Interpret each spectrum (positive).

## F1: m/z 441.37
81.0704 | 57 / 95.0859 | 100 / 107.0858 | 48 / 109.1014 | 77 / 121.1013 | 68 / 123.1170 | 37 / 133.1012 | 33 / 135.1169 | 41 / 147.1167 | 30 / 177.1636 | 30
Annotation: By mass alone: 147.1167 C11H15+, 135.1169 C10H15+, 133.1012 C10H13+, 123.1170 C9H15+, 109.1014 C8H13+, 107.0858 C8H11+, 95.0859 C7H11+, 81.0704 C6H9+. Formula: undetermined. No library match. Elutes at 8.1 min.

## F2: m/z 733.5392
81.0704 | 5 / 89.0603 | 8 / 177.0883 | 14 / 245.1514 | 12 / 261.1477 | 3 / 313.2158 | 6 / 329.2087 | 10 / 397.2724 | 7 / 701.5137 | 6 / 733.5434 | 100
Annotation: By mass alone: 81.0704 C6H9+. Formula: undetermined. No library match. Elutes at 8.1 min.

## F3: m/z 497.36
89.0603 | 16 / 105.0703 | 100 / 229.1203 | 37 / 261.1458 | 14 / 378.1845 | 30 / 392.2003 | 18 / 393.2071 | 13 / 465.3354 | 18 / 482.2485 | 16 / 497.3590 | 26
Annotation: By mass alone: 105.0703 C8H9+, 89.0603 C4H9O2+. Commonly read as 89.0603 (polyethylene glycol unit), though other structures fit. Formula: undetermined. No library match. Elutes at 8.0 min.

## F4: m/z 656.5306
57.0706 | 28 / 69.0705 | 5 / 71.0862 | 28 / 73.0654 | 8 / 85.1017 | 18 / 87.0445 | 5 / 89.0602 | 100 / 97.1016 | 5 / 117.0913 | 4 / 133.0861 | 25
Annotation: By mass alone: 133.0861 C6H13O3+, 89.0602 C4H9O2+, 87.0445 C4H7O2+, 85.1017 C6H13+. Commonly read as 133.0861 (polyethylene glycol unit), 89.0602 (polyethylene glycol unit), though other structures fit. Formula: undetermined. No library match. Elutes at 8.2 min.

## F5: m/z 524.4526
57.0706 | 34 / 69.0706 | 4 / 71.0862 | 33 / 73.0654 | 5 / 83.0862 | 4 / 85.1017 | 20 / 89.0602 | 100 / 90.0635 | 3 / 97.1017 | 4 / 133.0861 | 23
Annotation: By mass alone: 133.0861 C6H13O3+, 89.0602 C4H9O2+, 85.1017 C6H13+. Commonly read as 133.0861 (polyethylene glycol unit), 89.0602 (polyethylene glycol unit), though other structures fit. Formula: undetermined. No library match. Elutes at 8.2 min.

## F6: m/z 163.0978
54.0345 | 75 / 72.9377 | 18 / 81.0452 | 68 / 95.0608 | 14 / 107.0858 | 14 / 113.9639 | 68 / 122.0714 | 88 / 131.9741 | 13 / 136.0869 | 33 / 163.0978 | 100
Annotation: By mass alone: 136.0869 C7H10N3+, 122.0714 C6H8N3+, 107.0858 C8H11+, 95.0608 C5H7N2+, 81.0452 C4H5N2+. Formula: undetermined. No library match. Elutes at 8.2 min.

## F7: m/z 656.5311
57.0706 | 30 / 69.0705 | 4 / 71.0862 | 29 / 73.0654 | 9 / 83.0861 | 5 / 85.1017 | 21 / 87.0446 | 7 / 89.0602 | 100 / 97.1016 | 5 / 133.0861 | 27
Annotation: By mass alone: 133.0861 C6H13O3+, 97.1016 C7H13+, 89.0602 C4H9O2+, 87.0446 C4H7O2+, 85.1017 C6H13+. Commonly read as 133.0861 (polyethylene glycol unit), 89.0602 (polyethylene glycol unit), though other structures fit. Formula: undetermined. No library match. Elutes at 8.1 min.

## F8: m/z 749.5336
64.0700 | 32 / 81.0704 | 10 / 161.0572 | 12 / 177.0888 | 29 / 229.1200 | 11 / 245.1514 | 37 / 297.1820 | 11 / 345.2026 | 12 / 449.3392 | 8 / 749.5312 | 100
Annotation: By mass alone: 81.0704 C6H9+. Formula: undetermined. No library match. Elutes at 8.0 min.

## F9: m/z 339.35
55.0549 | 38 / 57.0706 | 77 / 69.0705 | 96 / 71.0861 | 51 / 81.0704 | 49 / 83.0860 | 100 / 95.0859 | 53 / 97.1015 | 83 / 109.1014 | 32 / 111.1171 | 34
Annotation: By mass alone: 111.1171 C8H15+, 109.1014 C8H13+, 97.1015 C7H13+, 95.0859 C7H11+, 83.0860 C6H11+, 81.0704 C6H9+. Formula: undetermined. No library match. Elutes at 8.4 min.

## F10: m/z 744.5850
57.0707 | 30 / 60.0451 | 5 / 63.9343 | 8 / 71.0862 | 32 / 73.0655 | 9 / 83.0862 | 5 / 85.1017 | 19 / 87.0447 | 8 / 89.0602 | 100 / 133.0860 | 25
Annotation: By mass alone: 133.0860 C6H13O3+, 89.0602 C4H9O2+, 85.1017 C6H13+. Commonly read as 133.0860 (polyethylene glycol unit), 89.0602 (polyethylene glycol unit), though other structures fit. Formula: undetermined. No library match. Elutes at 8.2 min.

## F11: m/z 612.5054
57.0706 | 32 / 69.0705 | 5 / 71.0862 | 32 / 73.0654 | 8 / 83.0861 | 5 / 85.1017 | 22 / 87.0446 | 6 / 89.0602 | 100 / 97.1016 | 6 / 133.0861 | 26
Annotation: By mass alone: 133.0861 C6H13O3+, 97.1016 C7H13+, 89.0602 C4H9O2+, 87.0446 C4H7O2+, 85.1017 C6H13+. Commonly read as 133.0861 (polyethylene glycol unit), 89.0602 (polyethylene glycol unit), though other structures fit. Formula: undetermined. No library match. Elutes at 8.1 min.

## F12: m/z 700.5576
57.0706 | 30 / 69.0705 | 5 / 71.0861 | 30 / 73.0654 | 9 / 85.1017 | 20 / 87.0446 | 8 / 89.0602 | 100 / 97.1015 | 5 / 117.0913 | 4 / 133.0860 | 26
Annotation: By mass alone: 133.0860 C6H13O3+, 89.0602 C4H9O2+, 87.0446 C4H7O2+, 85.1017 C6H13+. Commonly read as 133.0860 (polyethylene glycol unit), 89.0602 (polyethylene glycol unit), though other structures fit. Formula: undetermined. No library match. Elutes at 8.1 min.

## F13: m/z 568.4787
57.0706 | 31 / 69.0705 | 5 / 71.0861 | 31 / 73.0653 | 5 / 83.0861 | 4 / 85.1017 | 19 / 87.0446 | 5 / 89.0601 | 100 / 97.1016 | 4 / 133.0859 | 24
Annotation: By mass alone: 133.0859 C6H13O3+, 89.0601 C4H9O2+, 85.1017 C6H13+. Commonly read as 133.0859 (polyethylene glycol unit), 89.0601 (polyethylene glycol unit), though other structures fit. Formula: undetermined. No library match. Elutes at 8.2 min.

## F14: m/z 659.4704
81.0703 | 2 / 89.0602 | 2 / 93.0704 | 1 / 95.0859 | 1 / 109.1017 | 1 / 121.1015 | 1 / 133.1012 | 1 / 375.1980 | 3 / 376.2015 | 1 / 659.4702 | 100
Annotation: By mass alone: 133.1012 C10H13+, 109.1017 C8H13+, 95.0859 C7H11+, 93.0704 C7H9+, 89.0602 C4H9O2+, 81.0703 C6H9+. Commonly read as 89.0602 (polyethylene glycol unit), though other structures fit. Formula: undetermined. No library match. Elutes at 8.4 min.

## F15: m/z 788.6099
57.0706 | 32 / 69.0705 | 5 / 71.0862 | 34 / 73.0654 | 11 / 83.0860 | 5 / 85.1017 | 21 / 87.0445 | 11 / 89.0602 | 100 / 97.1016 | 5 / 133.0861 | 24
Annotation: By mass alone: 133.0861 C6H13O3+, 97.1016 C7H13+, 89.0602 C4H9O2+, 87.0445 C4H7O2+, 85.1017 C6H13+, 83.0860 C6H11+. Commonly read as 133.0861 (polyethylene glycol unit), 89.0602 (polyethylene glycol unit), though other structures fit. Formula: undetermined. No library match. Elutes at 8.1 min.

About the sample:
Species: Euphorbiaceae
Acquired on: Q-Exactive Plus
Study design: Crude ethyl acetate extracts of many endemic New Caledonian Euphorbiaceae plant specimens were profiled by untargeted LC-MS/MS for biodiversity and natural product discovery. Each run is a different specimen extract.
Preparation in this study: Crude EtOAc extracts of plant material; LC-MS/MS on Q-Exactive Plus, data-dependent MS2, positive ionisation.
Method: Q-Exactive Plus, ddMS2, positive mode
Extract: ethyl acetate
Material: plant crude extract
Setting: New Caledonia
Data set: New Caledonian Euphorbiaceae part2
